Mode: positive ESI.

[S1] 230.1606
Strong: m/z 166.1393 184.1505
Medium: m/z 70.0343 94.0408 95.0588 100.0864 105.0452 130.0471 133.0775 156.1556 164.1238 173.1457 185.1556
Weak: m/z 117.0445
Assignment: By mass alone: 100.0864 C4H10N3+. Formula: undetermined. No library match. RT 2.8 min.

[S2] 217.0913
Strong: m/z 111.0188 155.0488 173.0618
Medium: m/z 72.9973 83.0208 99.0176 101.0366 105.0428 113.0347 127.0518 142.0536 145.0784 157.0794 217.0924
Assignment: By mass alone: 113.0347 C4H5N2O2+, 111.0188 C4H3N2O2+. Formula: undetermined. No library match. RT 2.8 min.

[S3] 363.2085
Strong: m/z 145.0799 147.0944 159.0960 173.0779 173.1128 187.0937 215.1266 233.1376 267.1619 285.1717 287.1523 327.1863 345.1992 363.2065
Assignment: Losses from the precursor: 2 H2O to 327.1863. Formula: undetermined. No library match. RT 2.9 min.

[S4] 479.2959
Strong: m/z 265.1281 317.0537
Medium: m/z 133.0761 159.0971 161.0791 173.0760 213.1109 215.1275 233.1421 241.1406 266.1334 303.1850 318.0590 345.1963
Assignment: By mass alone: 133.0761 C8H9N2+. Formula: undetermined. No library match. RT 3.1 min.

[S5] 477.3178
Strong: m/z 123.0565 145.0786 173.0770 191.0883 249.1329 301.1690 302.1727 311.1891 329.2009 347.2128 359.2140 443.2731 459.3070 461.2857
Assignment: Losses from the precursor: H2O to 459.3070. Formula: undetermined. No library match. RT 3.1 min.

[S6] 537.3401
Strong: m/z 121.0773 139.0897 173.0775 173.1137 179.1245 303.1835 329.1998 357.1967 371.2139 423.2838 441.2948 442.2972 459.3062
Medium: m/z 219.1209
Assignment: Formula: undetermined. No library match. RT 3.5 min.

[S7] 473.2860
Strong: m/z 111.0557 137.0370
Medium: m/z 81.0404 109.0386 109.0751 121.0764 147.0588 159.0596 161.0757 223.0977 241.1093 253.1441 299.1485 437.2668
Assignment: By mass alone: 121.0764 C7H9N2+, 111.0557 C5H7N2O+. Formula: undetermined. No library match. RT 3.7 min.

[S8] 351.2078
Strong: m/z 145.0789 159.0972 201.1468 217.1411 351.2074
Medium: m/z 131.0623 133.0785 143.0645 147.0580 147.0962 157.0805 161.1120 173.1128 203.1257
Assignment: Tentative composition C22H27N2O2+. Much of the strong signal is not assigned to this ion. RT 3.7 min.

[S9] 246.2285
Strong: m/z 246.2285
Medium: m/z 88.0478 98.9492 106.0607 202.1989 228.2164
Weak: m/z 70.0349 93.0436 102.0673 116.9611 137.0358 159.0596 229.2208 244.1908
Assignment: Losses from the precursor: H2O to 228.2164. Formula: undetermined. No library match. RT 3.7 min.

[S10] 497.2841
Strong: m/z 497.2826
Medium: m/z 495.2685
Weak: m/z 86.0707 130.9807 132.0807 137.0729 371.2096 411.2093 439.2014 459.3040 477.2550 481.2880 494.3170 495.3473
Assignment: By mass alone: 132.0807 C9H10N+, 86.0707 C3H8N3+. Formula: undetermined. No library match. RT 3.7 min.

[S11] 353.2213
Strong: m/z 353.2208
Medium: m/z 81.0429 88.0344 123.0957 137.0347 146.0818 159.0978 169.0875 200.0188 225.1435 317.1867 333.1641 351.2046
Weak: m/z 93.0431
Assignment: Tentative composition C20H30N2NaO2+. This scan alone may not settle the call. RT 3.8 min.

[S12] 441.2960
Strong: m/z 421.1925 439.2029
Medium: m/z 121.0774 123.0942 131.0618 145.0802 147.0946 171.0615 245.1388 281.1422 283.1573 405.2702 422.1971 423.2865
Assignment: Formula: undetermined. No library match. RT 4.1 min.

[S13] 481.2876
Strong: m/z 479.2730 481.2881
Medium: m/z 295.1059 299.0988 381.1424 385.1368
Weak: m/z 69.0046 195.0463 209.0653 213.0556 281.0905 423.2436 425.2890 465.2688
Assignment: Formula: undetermined. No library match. RT 4.1 min.

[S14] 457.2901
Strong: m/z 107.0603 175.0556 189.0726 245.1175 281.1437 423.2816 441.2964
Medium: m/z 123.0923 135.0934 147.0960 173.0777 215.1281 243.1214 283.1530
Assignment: By mass alone: 123.0923 C7H11N2+, 107.0603 C6H7N2+. Formula: undetermined. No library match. RT 4.2 min.

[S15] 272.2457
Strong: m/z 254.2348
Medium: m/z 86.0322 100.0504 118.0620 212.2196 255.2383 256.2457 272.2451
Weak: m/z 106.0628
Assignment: Losses from the precursor: H2O to 254.2348. By mass alone: 100.0504 C3H6N3O+. Formula: undetermined. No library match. RT 4.3 min.

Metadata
Study organism: Several mushrooms species
Acquired on: impact HD
Material: mushroom fruiting body tissue
Extract: methanol
Setting: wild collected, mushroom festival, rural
Title: Mount Pisgah Mushrooms 2019 Samples
